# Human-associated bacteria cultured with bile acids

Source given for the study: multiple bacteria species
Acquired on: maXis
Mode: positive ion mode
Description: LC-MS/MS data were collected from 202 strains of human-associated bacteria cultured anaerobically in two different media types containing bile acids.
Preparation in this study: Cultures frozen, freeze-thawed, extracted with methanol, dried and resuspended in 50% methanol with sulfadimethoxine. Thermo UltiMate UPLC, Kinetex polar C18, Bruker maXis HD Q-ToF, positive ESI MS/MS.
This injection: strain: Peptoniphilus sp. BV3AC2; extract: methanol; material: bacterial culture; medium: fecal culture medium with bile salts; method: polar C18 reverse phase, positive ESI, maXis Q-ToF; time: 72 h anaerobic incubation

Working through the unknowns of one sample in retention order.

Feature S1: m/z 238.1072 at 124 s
{"mass": [222.0872, 203.9512, 203.9080, 193.0974, 192.9654, 192.1030, 188.9269, 187.9125, 158.0589, 141.0221, 132.0804, 130.0914, 123.0799, 117.0563, 105.0690, 98.0852, 95.9895, 84.9599], "y": [9, 12, 10, 10, 7, 45, 7, 10, 7, 7, 100, 11, 18, 39, 19, 8, 11, 10], "assignment": ["", "", "", "", "", "C11H14NO2+ loss of CH2O2", "", "", "", "", "C9H10N+ loss of C3H6O4", "", "C8H11O+ loss of C4H5NO3", "C8H7N+•", "C8H9+ loss of C4H7NO4", "", "", ""]}
Identity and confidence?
C12H16NO4+; most likely C12H15NO4 as [M+H]+. No structure assigned. Confidence 0.82.

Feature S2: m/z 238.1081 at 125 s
{"mass": [213.0447, 206.9374, 195.0247, 192.1030, 183.9128, 149.9055, 135.0802, 133.0838, 132.0809, 130.0647, 119.0711, 118.0651, 117.0578, 107.0492, 105.0724, 91.0548, 84.0786, 83.0597], "y": [7, 7, 17, 25, 6, 9, 13, 8, 100, 18, 8, 7, 16, 7, 25, 7, 6, 6], "assignment": ["", "", "", "", "", "", "C9H11O+ loss of C3H5NO3", "", "C9H10N+ loss of C3H6O4", "C9H8N+ loss of C3H8O4", "C5H11O3+ loss of C7H5NO", "C8H8N+ loss of C4H8O4", "C8H7N+•", "C7H7O+ loss of C5H9NO3", "", "C7H7+ loss of C5H9NO4", "", ""]}
Which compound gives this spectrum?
Tentatively 2-[(2-methoxyacetyl)amino]-3-phenylpropanoic acid, COCC(=O)NC(Cc1ccccc1)C(=O)O or a related isomer (C12H15NO4, [M+H]+). Confidence 0.50.
Candidates for C12H15NO4 [M+H]+, with the chance of each: 2-[(2-methoxyacetyl)amino]-3-phenylpropanoic acid, COCC(=O)NC(Cc1ccccc1)C(=O)O 33% | N-lactoyl-phenylalanine, CC(O)C(=O)NC(Cc1ccccc1)C(=O)O 5% | not listed 62%

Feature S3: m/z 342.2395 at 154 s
{"mass": [323.1276, 292.1039, 291.1039, 231.0803, 230.1561, 229.1553, 213.0878, 212.1460, 199.1759, 185.1634, 184.1573, 183.1493, 181.0981, 137.0593, 136.0749, 112.0743, 87.0976, 86.0957], "y": [7, 9, 16, 7, 9, 100, 5, 5, 6, 21, 5, 35, 12, 27, 5, 7, 8, 64], "assignment": ["", "", "", "", "", "C11H21N2O3+ loss of C6H11NO", "C9H13N2O4+ loss of C8H19N", "", "", "", "", "C10H19N2O+ loss of C7H13NO3", "C9H13N2O2+ loss of C8H19NO2", "C8H9O2+", "C8H10NO+", "", "", "C5H12N+"]}
Annotation?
C17H32N3O4+; most likely C17H31N3O4 as [M+H]+. No structure assigned. Confidence 0.79.
Candidates for C17H31N3O4 [M+H]+, with the chance of each: Ile-Ile-Pro, CCC(C)C(N)C(=O)NC(C(=O)N1CCCC1C(=O)O)C(C)CC 10% | diprotin A, CCC(C)C(N)C(=O)N1CCCC1C(=O)NC(C(=O)O)C(C)CC 9% | Ile-Leu-Pro, CCC(C)C(N)C(=O)NC(CC(C)C)C(=O)N1CCCC1C(=O)O 7% | Leu-Leu-Pro, CC(C)CC(N)C(=O)NC(CC(C)C)C(=O)N1CCCC1C(=O)O 6% | CC(C)CC(N)C(=O)N1CCC(C(=O)NC(C(=O)O)C(C)C)CC1 4% | not listed 64%

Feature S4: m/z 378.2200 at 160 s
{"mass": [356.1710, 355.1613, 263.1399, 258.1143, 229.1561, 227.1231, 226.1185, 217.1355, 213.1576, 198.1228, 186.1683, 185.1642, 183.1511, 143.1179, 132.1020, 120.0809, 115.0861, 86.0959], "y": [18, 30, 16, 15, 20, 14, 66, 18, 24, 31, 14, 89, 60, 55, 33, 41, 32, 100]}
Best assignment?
Low-mass fragments fit 132.1020 C6H14NO2+, 120.0809 C8H10N+, 115.0861 C5H11N2O+, 86.0959 C5H12N+. No formula scored well. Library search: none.

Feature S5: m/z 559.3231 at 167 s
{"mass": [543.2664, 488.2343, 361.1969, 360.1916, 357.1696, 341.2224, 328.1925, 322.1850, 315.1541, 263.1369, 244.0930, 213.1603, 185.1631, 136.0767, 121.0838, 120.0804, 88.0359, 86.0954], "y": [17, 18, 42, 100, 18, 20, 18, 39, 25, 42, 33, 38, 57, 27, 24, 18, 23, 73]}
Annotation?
Low-mass fragments fit 120.0804 C8H10N+, 86.0954 C5H12N+. No formula scored well. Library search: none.

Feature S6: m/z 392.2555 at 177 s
{"mass": [245.1830, 234.1696, 233.1631, 225.0841, 121.0840, 120.0805, 87.0986, 86.0963], "y": [4, 2, 14, 2, 11, 100, 2, 31], "assignment": ["", "", "", "", "", "C8H10N+", "", "C5H12N+"]}
Which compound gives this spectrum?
Tentatively Phe-Leu-Ile, CCC(C)C(NC(=O)C(CC(C)C)NC(=O)C(N)Cc1ccccc1)C(=O)O or a related isomer (C21H33N3O4, [M+H]+). Confidence 0.52.

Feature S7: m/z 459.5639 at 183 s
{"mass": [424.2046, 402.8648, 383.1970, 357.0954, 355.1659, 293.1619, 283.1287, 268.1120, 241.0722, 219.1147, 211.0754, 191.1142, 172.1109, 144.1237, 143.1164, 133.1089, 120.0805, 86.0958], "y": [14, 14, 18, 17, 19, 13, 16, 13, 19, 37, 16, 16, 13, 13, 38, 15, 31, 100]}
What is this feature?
Low-mass fragments fit 144.1237 C5H14N5+, 120.0805 C8H10N+, 86.0958 C5H12N+. No formula scored well. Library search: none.

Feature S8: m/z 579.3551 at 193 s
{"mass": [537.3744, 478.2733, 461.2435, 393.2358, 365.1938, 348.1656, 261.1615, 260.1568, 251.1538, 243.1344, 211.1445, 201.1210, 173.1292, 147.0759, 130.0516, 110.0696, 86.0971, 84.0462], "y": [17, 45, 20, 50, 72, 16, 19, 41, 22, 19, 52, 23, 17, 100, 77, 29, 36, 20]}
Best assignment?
Low-mass fragments fit 147.0759 C5H11N2O3+, 86.0971 C5H12N+. No formula scored well. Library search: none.

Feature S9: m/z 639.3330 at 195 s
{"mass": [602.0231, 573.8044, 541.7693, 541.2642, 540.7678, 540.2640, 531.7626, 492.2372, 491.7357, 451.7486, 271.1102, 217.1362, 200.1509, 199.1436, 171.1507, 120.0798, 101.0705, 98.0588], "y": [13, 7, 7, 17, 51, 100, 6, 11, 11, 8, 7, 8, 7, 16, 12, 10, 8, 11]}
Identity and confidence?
Low-mass fragments fit 120.0798 C8H10N+, 101.0705 C4H9N2O+. No formula scored well. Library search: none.

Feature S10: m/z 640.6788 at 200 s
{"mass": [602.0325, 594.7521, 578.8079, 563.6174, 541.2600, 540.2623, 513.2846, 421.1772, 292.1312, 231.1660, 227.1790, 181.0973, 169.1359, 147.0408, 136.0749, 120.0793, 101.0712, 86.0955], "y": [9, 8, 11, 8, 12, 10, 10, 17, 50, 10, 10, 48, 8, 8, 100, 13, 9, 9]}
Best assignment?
Low-mass fragments fit 101.0712 C4H9N2O+, 86.0955 C5H12N+. No formula scored well. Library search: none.

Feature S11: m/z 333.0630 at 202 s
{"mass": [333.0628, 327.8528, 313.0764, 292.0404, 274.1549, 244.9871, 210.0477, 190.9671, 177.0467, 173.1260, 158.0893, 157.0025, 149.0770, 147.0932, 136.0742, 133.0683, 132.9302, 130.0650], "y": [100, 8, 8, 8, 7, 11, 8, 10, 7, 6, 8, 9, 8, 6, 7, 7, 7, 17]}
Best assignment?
Ion formula C12H14N4NaO4S+; adduct and structure open. Another ion of the same compound would help confirm this.

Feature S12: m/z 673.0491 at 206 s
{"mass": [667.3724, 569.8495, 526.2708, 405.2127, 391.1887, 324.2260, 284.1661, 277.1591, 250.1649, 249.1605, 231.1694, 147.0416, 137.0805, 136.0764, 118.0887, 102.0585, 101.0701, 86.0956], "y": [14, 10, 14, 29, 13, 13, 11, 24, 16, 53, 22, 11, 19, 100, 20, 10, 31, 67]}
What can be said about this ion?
Low-mass fragments fit 136.0764 C8H10NO+, 101.0701 C4H9N2O+, 86.0956 C5H12N+. No formula scored well. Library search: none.

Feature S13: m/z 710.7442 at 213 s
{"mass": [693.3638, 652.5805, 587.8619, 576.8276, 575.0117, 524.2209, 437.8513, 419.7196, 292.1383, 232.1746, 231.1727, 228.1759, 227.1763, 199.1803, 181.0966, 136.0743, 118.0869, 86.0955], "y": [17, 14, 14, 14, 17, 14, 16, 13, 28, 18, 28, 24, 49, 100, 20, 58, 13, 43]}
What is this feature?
Low-mass fragments fit 118.0869 C5H12NO2+, 86.0955 C5H12N+. No formula scored well. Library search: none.

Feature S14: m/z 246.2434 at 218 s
{"mass": [246.2438, 237.0939, 228.2308, 228.0486, 184.0541, 178.9975, 175.0480, 175.0016, 165.1127, 154.9391, 148.8970, 118.9192, 115.0405, 106.0856, 103.0939, 102.0933, 88.0755, 85.1011], "y": [100, 5, 17, 4, 5, 4, 4, 5, 4, 6, 6, 5, 4, 4, 4, 5, 44, 5], "assignment": ["C14H32NO2+ precursor", "", "C14H30NO+ loss of H2O", "", "", "", "", "", "", "", "", "", "", "C4H12NO2+ loss of C10H20", "", "", "C4H10NO+ loss of C10H22O", "C6H13+ loss of C8H19NO2"]}
Best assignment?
Ion formula probably C14H32NO2+. Confidence 0.90.
Candidates for C14H28O2 [M+NH4]+, with the chance of each: Myristic acid, CCCCCCCCCCCCCC(=O)O 30% | not listed 70%

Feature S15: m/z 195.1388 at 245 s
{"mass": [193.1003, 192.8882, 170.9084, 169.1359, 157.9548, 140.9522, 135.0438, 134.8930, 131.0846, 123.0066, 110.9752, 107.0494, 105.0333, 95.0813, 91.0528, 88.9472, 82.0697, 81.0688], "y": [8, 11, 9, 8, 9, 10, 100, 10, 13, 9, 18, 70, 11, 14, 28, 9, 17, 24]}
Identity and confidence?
Ion formula C12H19O2+; adduct and structure open. This scan alone may not settle the call.

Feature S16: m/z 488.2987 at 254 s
{"mass": [488.2988, 486.2530, 471.2877, 470.2853, 453.2799, 452.2629, 432.3001, 431.2770, 414.2816, 413.2682, 412.2852, 355.2627, 337.2545, 319.2473, 237.1682, 209.1313, 158.0821, 119.0881], "y": [100, 2, 2, 12, 1, 1, 2, 1, 2, 10, 4, 1, 2, 1, 2, 2, 1, 1], "assignment": ["C26H43NNaO6+ precursor", "", "", "C26H41NNaO5+ loss of H2O", "", "", "", "", "", "", "C26H38NO3+ loss of H5NaO3", "", "", "C17H35O5+ loss of C9H8NNaO", "C11H25O5+", "C16H17+", "", ""]}
Which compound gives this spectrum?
Tentatively glycocholic acid, CC(CCC(=O)NCC(=O)O)C1CCC2C3C(O)CC4CC(O)CCC4(C)C3CC(O)C12C or a related isomer (C26H43NO6, [M+Na]+). Confidence 0.70.
Candidates for C26H43NO6 [M+Na]+, with the chance of each: glycocholic acid, CC(CCC(=O)NCC(=O)O)C1CCC2C3C(O)CC4CC(O)CCC4(C)C3CC(O)C12C 11% | CNC(=O)OC1CCC2(C)C(C1)CC(O)C1C2CC(O)C2(C)C(C(C)CCC(=O)O)CCC12 5% | CC(CCC(=O)NCC(=O)O)C1CCC2C3(O)CCC4CC(O)CCC4(C)C3CC(O)C12C 4% | glycohyocholic acid, CC(CCC(=O)NCC(=O)O)C1CCC2C3C(O)C(O)C4CC(O)CCC4(C)C3CCC12C 4% | CC(CCC(=O)NCC(=O)O)C1CCC2C3CC(O)C4CC(O)CCC4(C)C3CC(O)C12C 4% | not listed 72%

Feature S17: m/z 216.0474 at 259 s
{"mass": [216.0491, 201.0250, 198.0374, 188.9426, 184.0727, 183.0663, 174.0308, 173.0270, 171.0268, 161.0433, 154.0685, 149.0128, 131.9343, 128.0614, 127.0522, 124.0491, 117.0700, 90.9003], "y": [95, 100, 13, 6, 9, 9, 6, 10, 12, 6, 10, 7, 9, 14, 6, 7, 7, 10], "assignment": ["C12H10NOS+ precursor", "C11H7NOS+•", "C12H8NS+ loss of H2O", "", "", "", "", "", "C11H7S+ loss of CH3NO", "", "", "", "", "C10H8+•", "", "", "C9H9+ loss of C3HNOS", ""]}
What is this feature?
C12H10NOS+; most likely C12H9NOS as [M+H]+. No structure assigned. Confidence 0.87.

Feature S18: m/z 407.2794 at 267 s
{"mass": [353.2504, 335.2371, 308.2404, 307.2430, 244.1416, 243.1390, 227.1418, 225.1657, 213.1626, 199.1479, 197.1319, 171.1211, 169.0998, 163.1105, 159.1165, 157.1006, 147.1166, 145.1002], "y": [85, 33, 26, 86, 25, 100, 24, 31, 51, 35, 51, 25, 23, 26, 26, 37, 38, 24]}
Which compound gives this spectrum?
Likely 3-alpha-7-beta-12-keto, CC(CCC(=O)O)C1CCC2C3C(O)CC4CC(O)CCC4(C)C3CC(=O)C12C (C24H38O5, [M+H]+).

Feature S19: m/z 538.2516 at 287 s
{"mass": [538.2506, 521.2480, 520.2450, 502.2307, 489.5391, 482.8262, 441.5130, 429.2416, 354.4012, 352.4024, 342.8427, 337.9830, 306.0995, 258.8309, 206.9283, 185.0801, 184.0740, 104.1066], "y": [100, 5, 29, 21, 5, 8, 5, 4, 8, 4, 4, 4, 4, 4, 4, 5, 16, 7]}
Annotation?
Neutral losses: 2 H2O to 502.2307. Low-mass fragments fit 104.1066 C5H14NO+. No formula scored well. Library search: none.

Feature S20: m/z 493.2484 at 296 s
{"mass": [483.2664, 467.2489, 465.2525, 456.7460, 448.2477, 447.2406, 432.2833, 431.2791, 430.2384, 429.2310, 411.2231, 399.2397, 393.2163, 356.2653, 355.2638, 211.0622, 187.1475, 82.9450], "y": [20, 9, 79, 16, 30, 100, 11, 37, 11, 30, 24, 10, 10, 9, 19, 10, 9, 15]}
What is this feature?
Neutral losses: CO to 465.2525, CH2O2 to 447.2406, CH2O2 + H2O to 429.2310. Ranked ion formulas (unconfirmed): C24H37N4O5S+ (score 0.10, explains 76%). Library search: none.

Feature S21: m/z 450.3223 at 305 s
{"mass": [415.3018, 414.3002, 339.2695, 321.2572, 229.1968, 215.1792, 211.1491, 201.1638, 189.1321, 175.1478, 161.1364, 158.0829, 149.1322, 135.1128, 121.1024, 109.1019, 107.0862, 93.0690], "y": [39, 95, 100, 74, 29, 58, 27, 42, 20, 26, 25, 35, 25, 24, 41, 34, 21, 21], "assignment": ["", "C26H40NO3+ loss of 2 H2O", "C24H35O+ loss of C2H9NO4", "C24H33+ loss of C2H11NO5", "", "C16H23+", "C16H19+", "C15H21+", "", "C13H19+", "", "", "C11H17+", "", "", "C8H13+", "C8H11+", "C7H9+"]}
What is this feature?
Likely Glycoursodeoxycholic acid, CC(CCC(=O)NCC(=O)O)C1CCC2C3C(O)CC4CC(O)CCC4(C)C3CCC12C (C26H43NO5, [M+H]+). Confidence 0.80.
Candidates for C26H43NO5 [M+H]+, with the chance of each: Glycoursodeoxycholic acid, CC(CCC(=O)NCC(=O)O)C1CCC2C3C(O)CC4CC(O)CCC4(C)C3CCC12C 80% | glycodeoxycholic acid, CC(CCC(=O)NCC(=O)O)C1CCC2C3CCC4CC(O)CCC4(C)C3CC(O)C12C 3% | not listed 17%

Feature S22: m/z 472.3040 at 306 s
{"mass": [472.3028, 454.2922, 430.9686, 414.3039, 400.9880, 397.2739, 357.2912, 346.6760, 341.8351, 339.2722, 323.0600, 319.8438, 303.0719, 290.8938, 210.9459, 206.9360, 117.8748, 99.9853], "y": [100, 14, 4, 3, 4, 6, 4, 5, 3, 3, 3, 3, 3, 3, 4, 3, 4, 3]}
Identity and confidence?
Tentatively glycodeoxycholic acid, CC(CCC(=O)NCC(=O)O)C1CCC2C3CCC4CC(O)CCC4(C)C3CC(O)C12C or a related isomer (C26H43NO5, [M+Na]+).

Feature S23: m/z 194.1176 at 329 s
{"mass": [194.1149, 192.0959, 161.0579, 135.1024, 135.0439, 133.9287, 132.9262, 131.0005, 126.0216, 120.0798, 109.9551, 108.9620, 107.0497, 107.0245, 101.9473, 95.0518, 76.9256], "y": [6, 7, 7, 12, 100, 8, 6, 10, 5, 4, 8, 7, 63, 6, 4, 7, 4], "assignment": ["", "", "", "", "C8H7O2+ loss of C3H9N", "", "", "", "", "", "", "", "C7H7O+ loss of C4H9NO", "", "", "", ""]}
Best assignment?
Ion formula C11H16NO2+; adduct and structure open. This scan alone may not settle the call. Confidence 0.98.

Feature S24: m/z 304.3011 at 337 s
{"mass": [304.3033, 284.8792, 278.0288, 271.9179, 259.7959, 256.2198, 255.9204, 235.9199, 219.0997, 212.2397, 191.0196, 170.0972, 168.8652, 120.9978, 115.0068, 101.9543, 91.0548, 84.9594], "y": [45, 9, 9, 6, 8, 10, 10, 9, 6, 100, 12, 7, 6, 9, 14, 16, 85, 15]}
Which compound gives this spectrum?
Ion formula probably C21H38N+. Much of the strong signal is not assigned to this ion.

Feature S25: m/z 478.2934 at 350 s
{"mass": [455.2263, 450.2595, 449.2584, 437.8450, 431.2452, 414.2465, 405.8619, 338.2786, 337.2749, 177.0160, 149.0185, 143.0023, 111.0768, 95.0840, 93.0680, 91.0541, 81.0700, 80.9489], "y": [8, 11, 8, 10, 10, 9, 8, 27, 100, 8, 8, 8, 11, 31, 16, 14, 14, 14], "assignment": ["", "C21H41NO7P+ loss of C2H4", "", "", "C21H38NO6P+•", "", "", "", "C21H37O3+ loss of C2H8NO4P", "C2H10O7P+", "", "", "", "", "", "C7H7+", "C6H9+", ""]}
Which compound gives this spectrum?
Ion formula probably C23H45NO7P+. Confidence 0.80.
